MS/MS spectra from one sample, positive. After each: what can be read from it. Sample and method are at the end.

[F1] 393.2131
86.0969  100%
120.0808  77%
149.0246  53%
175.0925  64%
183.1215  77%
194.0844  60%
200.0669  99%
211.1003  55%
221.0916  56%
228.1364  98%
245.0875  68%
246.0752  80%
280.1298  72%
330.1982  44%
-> C19H29N4O5+; most likely C19H28N4O5 as [M+H]+. No structure assigned. Class: Polypeptides. RT = 11.2 min.
Possible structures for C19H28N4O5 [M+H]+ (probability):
- Ile-Asn-Phe, CCC(C)C(N)C(=O)NC(CC(N)=O)C(=O)NC(Cc1ccccc1)C(=O)O, p=0.07
- Leu-Asn-Phe, CC(C)CC(N)C(=O)NC(CC(N)=O)C(=O)NC(Cc1ccccc1)C(=O)O, p=0.06
- not listed, p=0.87
Peak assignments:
- 86.0969 C5H12N+
- 120.0808 C8H10N+
- 149.0246 C8H5O3+
- 194.0844 C13H10N2+•
- 200.0669 C7H10N3O4+ (loss of C12H19NO)
- 211.1003 C14H13NO+•
- 221.0916 C11H13N2O3+ (loss of C8H16N2O2)
- 245.0875 C8H13N4O5+ (loss of C11H16)
- 280.1298 C13H18N3O4+ (loss of C6H11NO)

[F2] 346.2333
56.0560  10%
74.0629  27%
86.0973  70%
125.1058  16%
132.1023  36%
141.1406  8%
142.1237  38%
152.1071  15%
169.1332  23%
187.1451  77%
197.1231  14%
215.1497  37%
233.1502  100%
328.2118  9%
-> [M+H]+ of C16H31N3O5; a weak lead is Thr-Leu-Ile, CCC(C)C(NC(=O)C(CC(C)C)NC(=O)C(N)C(C)O)C(=O)O or something close to it. RT = 11.2 min.
Peak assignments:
- 86.0973 C5H12N+
- 132.1023 C6H14NO2+
- 142.1237 C8H16NO+
- 152.1071 C9H14NO+ (loss of C7H18N2O4)
- 169.1332 C9H17N2O+ (loss of C7H15NO4)
- 187.1451 C9H19N2O2+ (loss of C7H13NO3)
- 233.1502 C10H21N2O4+ (loss of C6H11NO)

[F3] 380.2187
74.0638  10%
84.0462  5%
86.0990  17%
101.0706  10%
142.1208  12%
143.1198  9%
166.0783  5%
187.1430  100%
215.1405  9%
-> Ion formula C19H30N3O5+; adduct and structure open. A better scan would help confirm this. RT = 11.2 min

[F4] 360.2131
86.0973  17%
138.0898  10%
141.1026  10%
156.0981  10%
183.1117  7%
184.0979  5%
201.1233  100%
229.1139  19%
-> [M+H]+ of C16H29N3O6; a weak lead is Asp-Leu-Ile, CCC(C)C(NC(=O)C(CC(C)C)NC(=O)C(N)CC(=O)O)C(=O)O or something close to it. Class: Polypeptides. A better scan would help confirm this. RT = 11.2 min.
Possible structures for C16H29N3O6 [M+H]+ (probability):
- Asp-Ile-Ile, CCC(C)C(NC(=O)C(NC(=O)C(N)CC(=O)O)C(C)CC)C(=O)O, p=0.10
- Asp-Leu-Ile, CCC(C)C(NC(=O)C(CC(C)C)NC(=O)C(N)CC(=O)O)C(=O)O, p=0.07
- Asp-Leu-Leu, CC(C)CC(NC(=O)C(CC(C)C)NC(=O)C(N)CC(=O)O)C(=O)O, p=0.07
- Asp-Ile-Leu, CCC(C)C(NC(=O)C(N)CC(=O)O)C(=O)NC(CC(C)C)C(=O)O, p=0.07
- not listed, p=0.69
Peak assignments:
- 86.0973 C5H12N+
- 141.1026 C7H13N2O+
- 184.0979 C9H14NO3+ (loss of C7H16N2O3)
- 201.1233 C9H17N2O3+ (loss of C7H13NO3)

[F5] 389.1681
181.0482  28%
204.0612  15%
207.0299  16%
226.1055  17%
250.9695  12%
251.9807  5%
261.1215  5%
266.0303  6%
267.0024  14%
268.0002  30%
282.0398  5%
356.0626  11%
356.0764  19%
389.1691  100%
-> Ion formula C18H26N2NaO6+; adduct and structure open. This ion alone may not settle the call. RT = 11.3 min

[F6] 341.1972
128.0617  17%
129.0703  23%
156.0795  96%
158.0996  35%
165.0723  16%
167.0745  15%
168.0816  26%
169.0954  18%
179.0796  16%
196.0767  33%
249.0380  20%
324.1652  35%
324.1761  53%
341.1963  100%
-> Tentative composition C19H25N4O2+. RT = 11.3 min

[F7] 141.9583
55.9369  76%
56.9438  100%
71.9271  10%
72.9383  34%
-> Reads as inorganic or metal-containing ion. RT = 11.3 min

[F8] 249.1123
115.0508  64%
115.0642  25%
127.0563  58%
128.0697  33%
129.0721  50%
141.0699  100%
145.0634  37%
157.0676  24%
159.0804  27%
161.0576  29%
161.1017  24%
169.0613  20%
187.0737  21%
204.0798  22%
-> Ion formula C14H17O4+; adduct and structure open. Much of the strong signal is not assigned to this ion. RT = 11.3 min

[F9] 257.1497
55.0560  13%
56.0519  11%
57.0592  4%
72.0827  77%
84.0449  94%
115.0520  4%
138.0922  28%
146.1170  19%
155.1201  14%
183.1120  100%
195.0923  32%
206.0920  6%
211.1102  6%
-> Tentative composition C12H21N2O4+. This ion alone may not settle the call. RT = 11.3 min.
Peak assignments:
- 84.0449 C4H6NO+ (loss of C8H15NO3)
- 138.0922 C8H12NO+ (loss of C4H9NO3)
- 146.1170 C7H16NO2+ (loss of C5H5NO2)
- 183.1120 C9H15N2O2+ (loss of C3H6O2)

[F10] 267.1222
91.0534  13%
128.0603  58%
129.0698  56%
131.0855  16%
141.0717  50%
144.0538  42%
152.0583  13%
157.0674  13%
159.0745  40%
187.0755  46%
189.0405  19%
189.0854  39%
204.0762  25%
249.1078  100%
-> Tentative composition C14H19O5+. Much of the strong signal is not assigned to this ion. RT = 11.3 min

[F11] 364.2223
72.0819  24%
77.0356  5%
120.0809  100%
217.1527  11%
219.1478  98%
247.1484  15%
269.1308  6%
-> [M+H]+ of C19H29N3O4; a weak lead is Val-Phe-Val, CC(C)C(N)C(=O)NC(Cc1ccccc1)C(=O)NC(C(=O)O)C(C)C or something close to it. Class: Polypeptides. RT = 11.3 min.
Possible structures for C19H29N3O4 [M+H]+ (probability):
- Phe-Val-Val, CC(C)C(NC(=O)C(NC(=O)C(N)Cc1ccccc1)C(C)C)C(=O)O, p=0.30
- Val-Phe-Val, CC(C)C(N)C(=O)NC(Cc1ccccc1)C(=O)NC(C(=O)O)C(C)C, p=0.05
- not listed, p=0.65
Peak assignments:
- 72.0819 C4H10N+
- 120.0809 C8H10N+
- 269.1308 C16H17N2O2+ (loss of C3H13NO2)

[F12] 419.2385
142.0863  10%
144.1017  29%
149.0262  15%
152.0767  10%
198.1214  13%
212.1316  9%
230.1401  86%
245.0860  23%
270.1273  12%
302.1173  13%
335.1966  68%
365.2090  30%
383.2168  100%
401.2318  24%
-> C19H35N2O8+; most likely C19H34N2O8 as [M+H]+. No structure assigned. Class: Carboxylic acids and derivatives. RT = 11.3 min.
Peak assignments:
- 142.0863 C7H12NO2+
- 144.1017 C7H14NO2+
- 230.1401 C11H20NO4+ (loss of C8H15NO4)
- 270.1273 C17H18O3+•
- 335.1966 C18H27N2O4+ (loss of CH8O4)
- 365.2090 C19H29N2O5+ (loss of 3 H2O)
- 383.2168 C19H31N2O6+ (loss of 2 H2O)
- 401.2318 C19H33N2O7+ (loss of H2O)

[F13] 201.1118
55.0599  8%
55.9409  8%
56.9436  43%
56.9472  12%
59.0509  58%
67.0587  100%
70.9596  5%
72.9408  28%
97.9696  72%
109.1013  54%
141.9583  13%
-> Tentative composition C10H17O4+. Much of the strong signal is not assigned to this ion. RT = 11.4 min

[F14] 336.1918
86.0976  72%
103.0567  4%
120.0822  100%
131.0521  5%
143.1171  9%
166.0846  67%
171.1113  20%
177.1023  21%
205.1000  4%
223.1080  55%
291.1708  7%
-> [M+H]+ of C17H25N3O4; a weak lead is Ile-Gly-Phe, CCC(C)C(N)C(=O)NCC(=O)NC(Cc1ccccc1)C(=O)O or something close to it. Class: Polypeptides. RT = 11.4 min.
Possible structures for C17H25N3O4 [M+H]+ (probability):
- Ile-Gly-Phe, CCC(C)C(N)C(=O)NCC(=O)NC(Cc1ccccc1)C(=O)O, p=0.58
- Leu-Gly-Phe, CC(C)CC(N)C(=O)NCC(=O)NC(Cc1ccccc1)C(=O)O, p=0.15
- not listed, p=0.27
Peak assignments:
- 86.0976 C5H12N+
- 120.0822 C8H10N+
- 143.1171 C7H15N2O+ (loss of C10H11NO3)
- 177.1023 C10H13N2O+ (loss of C7H13NO3)
- 223.1080 C11H15N2O3+ (loss of C6H11NO)
- 291.1708 C16H23N2O3+ (loss of CH3NO)

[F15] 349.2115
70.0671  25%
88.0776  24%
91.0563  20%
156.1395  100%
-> C19H29N2O4+; most likely C19H28N2O4 as [M+H]+. No structure assigned. RT = 11.4 min.
Peak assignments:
- 156.1395 C9H18NO+ (loss of C10H11NO3)

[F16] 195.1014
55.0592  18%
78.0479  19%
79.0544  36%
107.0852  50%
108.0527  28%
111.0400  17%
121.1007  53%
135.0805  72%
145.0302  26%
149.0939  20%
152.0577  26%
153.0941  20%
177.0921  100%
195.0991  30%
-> C11H15O3+; most likely C11H14O3 as [M+H]+. No structure assigned. RT = 11.5 min.
Peak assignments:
- 79.0544 C6H7+ (loss of C5H8O3)
- 107.0852 C8H11+ (loss of C3H4O3)
- 121.1007 C9H13+ (loss of C2H2O3)
- 135.0805 C9H11O+ (loss of C2H4O2)
- 177.0921 C11H13O2+ (loss of H2O)

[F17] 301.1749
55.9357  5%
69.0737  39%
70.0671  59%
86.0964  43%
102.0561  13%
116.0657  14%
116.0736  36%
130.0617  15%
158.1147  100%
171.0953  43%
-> Tentative composition C14H25N2O5+. Much of the strong signal is not assigned to this ion. RT = 11.5 min

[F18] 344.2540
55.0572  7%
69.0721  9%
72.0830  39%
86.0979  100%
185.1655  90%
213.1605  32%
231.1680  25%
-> Tentative composition C17H34N3O4+. This spectrum alone may not be enough to confirm it. RT = 11.5 min

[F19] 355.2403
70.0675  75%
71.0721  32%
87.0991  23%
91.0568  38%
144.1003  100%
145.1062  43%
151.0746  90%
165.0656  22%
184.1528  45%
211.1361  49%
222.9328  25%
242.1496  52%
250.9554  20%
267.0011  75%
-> Tentative composition C18H32N3O4+. What was isolated is the M+1 isotope of that ion. RT = 11.5 min

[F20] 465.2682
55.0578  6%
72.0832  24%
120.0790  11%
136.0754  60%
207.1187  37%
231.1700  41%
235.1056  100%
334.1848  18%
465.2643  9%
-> C23H37N4O6+; most likely C23H36N4O6 as [M+H]+. No structure assigned. RT = 11.5 min.
Peak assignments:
- 136.0754 C8H10NO+
- 207.1187 C16H15+
- 231.1700 C11H23N2O3+

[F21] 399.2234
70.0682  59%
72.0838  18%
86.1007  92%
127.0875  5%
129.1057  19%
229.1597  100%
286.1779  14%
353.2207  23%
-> Tentative composition C18H31N4O6+. This spectrum alone may not be enough to confirm it. RT = 11.5 min

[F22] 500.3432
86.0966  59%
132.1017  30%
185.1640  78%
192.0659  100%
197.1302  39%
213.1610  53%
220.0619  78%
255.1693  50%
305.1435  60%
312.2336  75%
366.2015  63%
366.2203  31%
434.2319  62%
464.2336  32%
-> C24H46N5O6+; most likely C24H45N5O6 as [M+H]+. No structure assigned. A better scan would help confirm this. RT = 11.5 min.
Peak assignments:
- 86.0966 C5H12N+
- 132.1017 C6H14NO2+
- 192.0659 C10H10NO3+
- 197.1302 C10H17N2O2+
- 213.1610 C11H21N2O2+
- 312.2336 C21H30NO+ (loss of C3H16N4O5)

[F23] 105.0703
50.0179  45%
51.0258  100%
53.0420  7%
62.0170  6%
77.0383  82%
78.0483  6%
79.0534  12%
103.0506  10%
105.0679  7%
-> Ion formula C8H9+; adduct and structure open. A better scan would help confirm this. Much of the strong signal is not assigned to this ion. RT = 11.5 min

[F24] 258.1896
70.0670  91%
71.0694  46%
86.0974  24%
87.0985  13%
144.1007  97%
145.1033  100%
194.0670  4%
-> Ion formula C13H25N2O3+; adduct and structure open. What was isolated is the M+1 isotope of that ion. RT = 11.5 min

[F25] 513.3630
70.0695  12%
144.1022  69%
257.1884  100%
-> Tentative composition C26H49N4O6+. Class: Carboxylic acids and derivatives. RT = 11.5 min.
Peak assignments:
- 144.1022 C7H14NO2+

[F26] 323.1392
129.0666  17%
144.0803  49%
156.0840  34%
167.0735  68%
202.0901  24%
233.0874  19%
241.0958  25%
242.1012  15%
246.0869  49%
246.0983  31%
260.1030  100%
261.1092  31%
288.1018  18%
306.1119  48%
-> Tentative composition C19H19N2O3+. Much of the strong signal is not assigned to this ion. RT = 11.6 min

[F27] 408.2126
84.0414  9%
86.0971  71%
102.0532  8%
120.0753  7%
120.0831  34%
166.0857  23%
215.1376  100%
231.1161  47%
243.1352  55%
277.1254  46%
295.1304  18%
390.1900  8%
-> Ion formula C20H30N3O6+; adduct and structure open. RT = 11.6 min.
Peak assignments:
- 86.0971 C5H12N+
- 166.0857 C9H12NO2+
- 231.1161 C18H15+ (loss of C2H15N3O6)
- 243.1352 C11H19N2O4+ (loss of C9H11NO2)
- 295.1304 C14H19N2O5+ (loss of C6H11NO)

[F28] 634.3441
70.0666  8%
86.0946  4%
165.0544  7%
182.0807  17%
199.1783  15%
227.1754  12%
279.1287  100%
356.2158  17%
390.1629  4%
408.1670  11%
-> Tentative composition C31H48N5O9+. RT = 11.6 min.
Peak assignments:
- 165.0544 C9H9O3+
- 182.0807 C9H12NO3+
- 227.1754 C12H23N2O2+
- 279.1287 C9H19N4O6+
- 356.2158 C12H30N5O7+
- 390.1629 C14H24N5O8+
- 408.1670 C20H26NO8+

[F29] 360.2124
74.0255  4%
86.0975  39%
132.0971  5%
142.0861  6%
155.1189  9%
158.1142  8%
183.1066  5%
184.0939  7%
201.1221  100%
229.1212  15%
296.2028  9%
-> Ion formula C16H30N3O6+; adduct and structure open. A better scan would help confirm this. RT = 11.6 min

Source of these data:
Source given for the study: vinegar
Acquired on: Agilent 5977B,  TripleTOF5600
Material: commercial vinegar
Data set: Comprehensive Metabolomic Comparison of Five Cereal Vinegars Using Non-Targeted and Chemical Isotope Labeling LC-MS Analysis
